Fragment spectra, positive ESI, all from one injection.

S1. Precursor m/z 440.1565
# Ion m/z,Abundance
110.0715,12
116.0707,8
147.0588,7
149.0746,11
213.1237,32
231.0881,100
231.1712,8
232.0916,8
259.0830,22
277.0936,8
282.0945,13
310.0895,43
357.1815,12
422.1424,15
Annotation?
Tentative composition C20H26NO10+. This scan alone may not settle the call. Eluted at 2.5 min.

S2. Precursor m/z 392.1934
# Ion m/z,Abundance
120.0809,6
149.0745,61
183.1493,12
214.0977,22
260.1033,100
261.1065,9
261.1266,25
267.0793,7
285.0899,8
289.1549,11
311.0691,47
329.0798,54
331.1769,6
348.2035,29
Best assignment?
Mass differences fit CO2 to 348.2035. Small ions: 120.0809 C8H10N+. Eluted at 2.3 min.

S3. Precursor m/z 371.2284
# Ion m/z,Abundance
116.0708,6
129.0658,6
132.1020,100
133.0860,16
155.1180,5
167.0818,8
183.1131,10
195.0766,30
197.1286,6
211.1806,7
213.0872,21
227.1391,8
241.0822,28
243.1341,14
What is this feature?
Tentative composition C17H31N4O5+. Estimated probability 0.75. Eluted at 2.3 min.
Annotated peaks: 116.0708: C5H10NO2+; 129.0658: C5H9N2O2+; 132.1020: C6H14NO2+; 155.1180: C8H15N2O+; 167.0818: C8H11N2O2+; 183.1131: C9H15N2O2+; 195.0766: C9H11N2O3+; 197.1286: C10H17N2O2+; 211.1806: C12H23N2O+; 213.0872: C9H13N2O4+; 227.1391: C11H19N2O3+; 241.0822: C10H13N2O5+; 243.1341: C11H19N2O4+

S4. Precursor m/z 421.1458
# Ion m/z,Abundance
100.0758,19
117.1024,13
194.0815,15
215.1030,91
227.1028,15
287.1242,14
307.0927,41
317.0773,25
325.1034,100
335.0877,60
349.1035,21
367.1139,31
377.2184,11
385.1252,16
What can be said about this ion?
Mass differences fit 2 H2O to 385.1252, 3 H2O to 367.1139. Tentative formulas, best first: C16H25N2O11+ (96% of fragment height). Top candidate: [M+H]+ of C16H24N2O11. Under C16H25N2O11+: fragment formulas: 385.1252 C16H21N2O9+, 367.1139 C16H19N2O8+, 349.1035 C16H17N2O7+, 335.0877 C15H15N2O7+, 325.1034 C14H17N2O7+, 317.0773 C15H13N2O6+, 307.0927 C14H15N2O6+, 287.1242 C12H19N2O6+, 227.1028 C10H15N2O4+, 215.1030 C9H15N2O4+, 194.0815 C10H12NO3+, 117.1024 C5H13N2O+, 100.0758 C5H10NO+. Eluted at 1.5 min.

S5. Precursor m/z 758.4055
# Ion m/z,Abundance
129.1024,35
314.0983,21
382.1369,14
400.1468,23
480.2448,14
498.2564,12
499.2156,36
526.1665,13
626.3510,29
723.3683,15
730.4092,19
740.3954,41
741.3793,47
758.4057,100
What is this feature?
Tentative composition C32H56N9O12+. This ion alone may not settle the call. Estimated probability 0.51. Eluted at 2.0 min.
Annotated peaks: 129.1024: C6H13N2O+; 314.0983: C12H16N3O7+; 499.2156: C20H31N6O9+; 526.1665: C22H28N3O12+; 626.3510: C28H48N7O9+; 723.3683: C32H51N8O11+ (H2O + NH3 lost); 730.4092: C31H56N9O11+ (CO lost); 740.3954: C32H54N9O11+ (H2O lost); 741.3793: C32H53N8O12+ (NH3 lost); 758.4057: precursor

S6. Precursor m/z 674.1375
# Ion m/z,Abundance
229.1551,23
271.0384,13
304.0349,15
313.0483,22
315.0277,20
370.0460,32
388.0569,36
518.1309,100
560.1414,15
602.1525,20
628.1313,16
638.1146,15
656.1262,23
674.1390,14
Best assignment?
Mass differences fit H2O to 656.1262, CH2O2 to 628.1313. Eluted at 1.8 min.

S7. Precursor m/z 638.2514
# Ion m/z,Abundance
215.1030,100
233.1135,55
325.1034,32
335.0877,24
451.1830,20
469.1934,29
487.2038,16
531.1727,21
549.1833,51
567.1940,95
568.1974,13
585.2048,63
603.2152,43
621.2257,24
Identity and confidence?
Tentative composition C24H40N5O15+. Estimated probability 0.60. Eluted at 1.9 min.
Annotated peaks: 215.1030: C9H15N2O4+; 233.1135: C9H17N2O5+; 325.1034: C14H17N2O7+; 335.0877: C15H15N2O7+; 451.1830: C19H31O12+; 567.1940: C24H31N4O12+ (H9NO3 lost); 585.2048: C24H33N4O13+ (2 H2O + NH3 lost); 603.2152: C24H35N4O14+ (H2O + NH3 lost); 621.2257: C24H37N4O15+ (NH3 lost)

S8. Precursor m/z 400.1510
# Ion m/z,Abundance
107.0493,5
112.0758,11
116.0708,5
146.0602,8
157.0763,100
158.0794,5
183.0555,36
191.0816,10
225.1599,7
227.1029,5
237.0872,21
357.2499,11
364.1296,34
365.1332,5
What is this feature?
Mass differences fit 2 H2O to 364.1296. Small ions: 157.0763 C10H9N2+, 116.0708 C5H10NO2+, 112.0758 C6H10NO+. Eluted at 1.6 min.

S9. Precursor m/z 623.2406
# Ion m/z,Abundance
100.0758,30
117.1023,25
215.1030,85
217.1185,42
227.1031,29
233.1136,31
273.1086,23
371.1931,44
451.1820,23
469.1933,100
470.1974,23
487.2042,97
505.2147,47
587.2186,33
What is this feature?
Mass differences fit 2 H2O to 587.2186. Tentative formulas, best first: C24H39N4O15+ (100% of fragment height). Top candidate: [M+H]+ of C24H38N4O15. Under C24H39N4O15+: fragment formulas: 587.2186 C24H35N4O13+, 451.1820 C19H31O12+, 371.1931 C16H27N4O6+, 273.1086 C11H17N2O6+, 233.1136 C9H17N2O5+, 227.1031 C10H15N2O4+, 217.1185 C9H17N2O4+, 215.1030 C9H15N2O4+, 117.1023 C5H13N2O+, 100.0758 C5H10NO+. Eluted at 1.8 min.

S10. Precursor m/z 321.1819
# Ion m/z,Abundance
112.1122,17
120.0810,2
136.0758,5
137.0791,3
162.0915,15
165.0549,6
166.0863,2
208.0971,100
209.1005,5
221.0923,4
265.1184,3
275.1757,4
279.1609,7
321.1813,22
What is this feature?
Tentative composition C17H25N2O4+. Estimated probability 0.65. Eluted at 2.2 min.
Annotated peaks: 112.1122: C7H14N+; 136.0758: C8H10NO+; 162.0915: C10H12NO+; 165.0549: C9H9O3+; 208.0971: C11H14NO3+; 275.1757: C16H23N2O2+ (CH2O2 lost); 321.1813: precursor

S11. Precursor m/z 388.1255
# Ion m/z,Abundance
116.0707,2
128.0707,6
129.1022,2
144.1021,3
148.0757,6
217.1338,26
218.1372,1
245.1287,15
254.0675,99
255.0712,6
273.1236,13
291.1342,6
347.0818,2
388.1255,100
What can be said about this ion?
[M+H]+ of C17H17N5O6; a weak lead is Cc1cc2nc3c(=O)[nH]c(=O)nc-3n(CC(O)C(O)C(O)CO)c2cc1C#N or something close to it. Likely class: Pteridines and derivatives. Estimated probability 0.51. Eluted at 2.0 min.
Ranked candidates for C17H17N5O6 [M+H]+: Cc1cc2nc3c(=O)[nH]c(=O)nc-3n(CC(O)C(O)C(O)CO)c2cc1C#N (0.30); [C-]#[N+]c1cc2c(cc1C)nc1c(=O)[nH]c(=O)nc-1n2CC(O)C(O)C(O)CO (0.16); none of these (0.54)
Annotated peaks: 128.0707: C6H10NO2+; 148.0757: C9H10NO+; 245.1287: C14H17N2O2+; 254.0675: C12H8N5O2+; 273.1236: C15H17N2O3+; 388.1255: precursor

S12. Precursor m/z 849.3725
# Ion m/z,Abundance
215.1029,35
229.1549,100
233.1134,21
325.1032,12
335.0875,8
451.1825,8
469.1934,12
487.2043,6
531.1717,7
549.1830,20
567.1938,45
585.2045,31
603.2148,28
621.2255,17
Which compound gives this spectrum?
Tentative composition C40H57N4O16+. This ion alone may not settle the call. Estimated probability 0.59. Eluted at 1.8 min.
Annotated peaks: 215.1029: C9H15N2O4+; 229.1549: C11H21N2O3+; 233.1134: C9H17N2O5+; 325.1032: C14H17N2O7+; 335.0875: C15H15N2O7+; 585.2045: C24H33N4O13+; 603.2148: C24H35N4O14+; 621.2255: C24H37N4O15+

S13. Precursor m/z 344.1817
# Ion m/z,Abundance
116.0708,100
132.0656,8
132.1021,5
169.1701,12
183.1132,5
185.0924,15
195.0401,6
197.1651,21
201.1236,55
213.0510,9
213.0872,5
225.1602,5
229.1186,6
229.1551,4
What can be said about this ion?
[M+H]+ of C15H25N3O6; a weak lead is Ile-Asp-Pro, CCC(C)C(N)C(=O)NC(CC(=O)O)C(=O)N1CCCC1C(=O)O or something close to it. Estimated probability 0.51. Eluted at 1.9 min.
Annotated peaks: 116.0708: C5H10NO2+; 132.0656: C5H10NO3+; 132.1021: C6H14NO2+; 169.1701: C10H21N2+; 183.1132: C9H15N2O2+; 185.0924: C8H13N2O3+; 197.1651: C11H21N2O+; 201.1236: C9H17N2O3+; 213.0510: C8H9N2O5+; 213.0872: C9H13N2O4+; 225.1602: C12H21N2O2+; 229.1186: C10H17N2O4+; 229.1551: C11H21N2O3+

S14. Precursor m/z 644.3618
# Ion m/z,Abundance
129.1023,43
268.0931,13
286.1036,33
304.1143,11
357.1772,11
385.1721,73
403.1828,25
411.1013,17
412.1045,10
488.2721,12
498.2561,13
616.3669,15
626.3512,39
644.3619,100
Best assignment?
Mass differences fit H2O to 626.3512, CO to 616.3669. Small ions: 129.1023 C6H13N2O+. Eluted at 1.9 min.

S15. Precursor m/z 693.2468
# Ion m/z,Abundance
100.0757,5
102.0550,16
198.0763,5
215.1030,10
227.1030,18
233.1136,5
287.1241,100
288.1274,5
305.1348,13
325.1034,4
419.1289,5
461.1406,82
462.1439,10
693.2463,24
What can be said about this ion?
Small ions: 102.0550 C4H8NO2+, 100.0757 C5H10NO+. Tentative formulas, best first: C27H41N4O17+ (97% of fragment height). Eluted at 1.7 min.

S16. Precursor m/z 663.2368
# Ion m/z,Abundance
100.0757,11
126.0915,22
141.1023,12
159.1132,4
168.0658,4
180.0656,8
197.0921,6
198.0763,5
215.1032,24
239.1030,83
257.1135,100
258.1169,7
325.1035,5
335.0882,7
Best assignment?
Small ions: 141.1023 C7H13N2O+, 126.0915 C7H12NO+, 100.0757 C5H10NO+. Tentative formulas, best first: C35H39N2O9S+ (98% of fragment height). Eluted at 2.2 min.

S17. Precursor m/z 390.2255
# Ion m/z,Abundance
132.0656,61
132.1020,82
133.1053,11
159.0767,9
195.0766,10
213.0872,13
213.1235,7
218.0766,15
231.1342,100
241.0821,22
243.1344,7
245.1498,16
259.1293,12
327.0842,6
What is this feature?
Small ions: 159.0767 C6H11N2O3+, 132.1020 C6H14NO2+, 132.0656 C5H10NO3+. Eluted at 2.3 min.

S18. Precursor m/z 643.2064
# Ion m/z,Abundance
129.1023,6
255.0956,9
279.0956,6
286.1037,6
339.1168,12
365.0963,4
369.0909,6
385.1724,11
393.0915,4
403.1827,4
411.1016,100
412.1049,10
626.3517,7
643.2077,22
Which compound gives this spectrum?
Tentative composition C24H36N4NaO15+. Estimated probability 0.61. Eluted at 1.9 min.
Annotated peaks: 129.1023: C6H13N2O+; 255.0956: C9H16N2NaO5+; 279.0956: C11H16N2NaO5+; 286.1037: C11H16N3O6+; 339.1168: C13H20N2NaO7+; 369.0909: C13H18N2NaO9+; 411.1016: C15H20N2NaO10+; 643.2077: precursor

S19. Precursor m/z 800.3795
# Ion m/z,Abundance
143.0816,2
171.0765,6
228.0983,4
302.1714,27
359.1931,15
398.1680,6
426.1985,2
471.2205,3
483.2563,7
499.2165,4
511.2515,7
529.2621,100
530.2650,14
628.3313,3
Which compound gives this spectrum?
Tentative composition C33H54N9O14+. Estimated probability 0.54. Eluted at 2.2 min.
Annotated peaks: 171.0765: C7H11N2O3+; 228.0983: C9H14N3O4+; 302.1714: C13H24N3O5+

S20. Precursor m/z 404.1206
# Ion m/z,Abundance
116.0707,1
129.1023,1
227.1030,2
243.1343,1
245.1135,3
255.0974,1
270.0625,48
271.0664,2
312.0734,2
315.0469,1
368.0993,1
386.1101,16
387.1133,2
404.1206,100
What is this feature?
Mass differences fit H2O to 386.1101. Eluted at 2.0 min.

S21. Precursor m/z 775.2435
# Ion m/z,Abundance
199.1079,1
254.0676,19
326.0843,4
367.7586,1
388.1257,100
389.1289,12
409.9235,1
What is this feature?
C34H35N10O12+; most likely C17H17N5O6 as [2M+H]+. No structure assigned. Likely class: Pteridines and derivatives. This ion alone may not settle the call. Estimated probability 0.83. Eluted at 1.9 min.
Annotated peaks: 254.0676: C12H8N5O2+

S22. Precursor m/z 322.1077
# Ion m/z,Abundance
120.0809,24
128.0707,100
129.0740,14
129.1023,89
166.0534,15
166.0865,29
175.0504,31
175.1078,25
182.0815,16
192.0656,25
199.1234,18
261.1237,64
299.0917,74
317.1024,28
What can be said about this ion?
Reads as metal adduct ion. Estimated probability 0.51. Eluted at 1.6 min.

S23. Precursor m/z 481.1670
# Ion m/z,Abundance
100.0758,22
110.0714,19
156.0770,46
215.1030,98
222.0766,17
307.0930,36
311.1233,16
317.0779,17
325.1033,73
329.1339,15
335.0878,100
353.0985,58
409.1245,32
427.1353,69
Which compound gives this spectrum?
Mass differences fit 3 H2O to 427.1353. Small ions: 156.0770 C6H10N3O2+, 110.0714 C5H8N3+, 100.0758 C5H10NO+. Eluted at 0.8 min.

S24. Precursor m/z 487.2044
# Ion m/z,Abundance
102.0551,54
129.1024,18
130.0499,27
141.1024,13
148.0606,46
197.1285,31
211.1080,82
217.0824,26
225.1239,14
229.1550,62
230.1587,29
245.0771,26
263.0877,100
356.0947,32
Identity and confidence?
Small ions: 148.0606 C5H10NO4+, 141.1024 C7H13N2O+, 130.0499 C5H8NO3+, 129.1024 C6H13N2O+, 102.0551 C4H8NO2+. Eluted at 1.8 min.

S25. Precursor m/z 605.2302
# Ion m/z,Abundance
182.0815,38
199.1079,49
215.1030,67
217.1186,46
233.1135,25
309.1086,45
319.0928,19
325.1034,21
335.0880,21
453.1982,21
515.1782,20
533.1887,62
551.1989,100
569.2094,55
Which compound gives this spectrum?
Tentative composition C24H37N4O14+. Estimated probability 0.59. Eluted at 1.8 min.
Annotated peaks: 182.0815: C9H12NO3+; 199.1079: C9H15N2O3+; 215.1030: C9H15N2O4+; 217.1186: C9H17N2O4+; 233.1135: C9H17N2O5+; 309.1086: C14H17N2O6+; 319.0928: C15H15N2O6+; 325.1034: C14H17N2O7+; 335.0880: C15H15N2O7+; 551.1989: C24H31N4O11+ (3 H2O lost); 569.2094: C24H33N4O12+ (2 H2O lost)

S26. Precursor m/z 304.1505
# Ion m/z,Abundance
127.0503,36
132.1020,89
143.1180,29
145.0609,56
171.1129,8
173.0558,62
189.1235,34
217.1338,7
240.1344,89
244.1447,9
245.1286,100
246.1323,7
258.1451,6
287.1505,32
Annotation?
C12H22N3O6+; most likely C12H21N3O6 as [M+H]+. No structure assigned. Estimated probability 1.00. Eluted at 1.0 min.
Annotated peaks: 127.0503: C5H7N2O2+; 132.1020: C6H14NO2+; 143.1180: C7H15N2O+; 145.0609: C5H9N2O3+; 171.1129: C8H15N2O2+; 173.0558: C6H9N2O4+; 189.1235: C8H17N2O3+; 240.1344: C11H18N3O3+ (CH2O2 + H2O lost); 258.1451: C11H20N3O4+ (CH2O2 lost)

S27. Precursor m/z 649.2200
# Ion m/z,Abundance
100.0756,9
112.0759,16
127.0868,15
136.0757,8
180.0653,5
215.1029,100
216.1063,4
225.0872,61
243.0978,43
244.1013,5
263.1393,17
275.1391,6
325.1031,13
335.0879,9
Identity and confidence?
Small ions: 136.0757 C8H10NO+, 127.0868 C6H11N2O+, 112.0759 C6H10NO+, 100.0756 C5H10NO+. Tentative formulas, best first: C25H37N4O16+ (97% of fragment height). Eluted at 2.1 min.

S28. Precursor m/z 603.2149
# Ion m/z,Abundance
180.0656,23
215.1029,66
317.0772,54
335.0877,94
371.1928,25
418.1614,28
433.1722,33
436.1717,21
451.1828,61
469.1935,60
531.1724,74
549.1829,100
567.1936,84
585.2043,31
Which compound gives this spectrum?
Tentative composition C24H35N4O14+. Estimated probability 0.61. Eluted at 2.1 min.
Annotated peaks: 180.0656: C9H10NO3+; 215.1029: C9H15N2O4+; 317.0772: C15H13N2O6+; 335.0877: C15H15N2O7+; 418.1614: C20H24N3O7+; 436.1717: C20H26N3O8+; 549.1829: C24H29N4O11+ (3 H2O lost); 567.1936: C24H31N4O12+ (2 H2O lost); 585.2043: C24H33N4O13+ (H2O lost)

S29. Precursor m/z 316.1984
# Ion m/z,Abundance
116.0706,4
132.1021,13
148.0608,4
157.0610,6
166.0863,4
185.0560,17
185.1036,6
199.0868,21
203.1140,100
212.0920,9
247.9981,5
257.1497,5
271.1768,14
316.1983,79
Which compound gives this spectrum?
Mass differences fit CH3NO to 271.1768. Small ions: 157.0610 C6H9N2O3+, 132.1021 C6H14NO2+. Tentative formulas, best first: C13H26N5O4+ (76% of fragment height). Eluted at 1.4 min.

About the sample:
Species: Chryseobacterium sp. YR221
MS platform: Q Exactive
Study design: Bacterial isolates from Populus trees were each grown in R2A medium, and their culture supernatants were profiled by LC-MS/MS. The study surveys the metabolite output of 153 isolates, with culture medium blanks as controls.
Extract: methanol-water (1:1)
Method: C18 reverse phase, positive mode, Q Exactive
Material: culture supernatant
Strain: Chryseobacterium sp. YR221
Medium: R2A
Title: Populus trees 153 microbial isolates
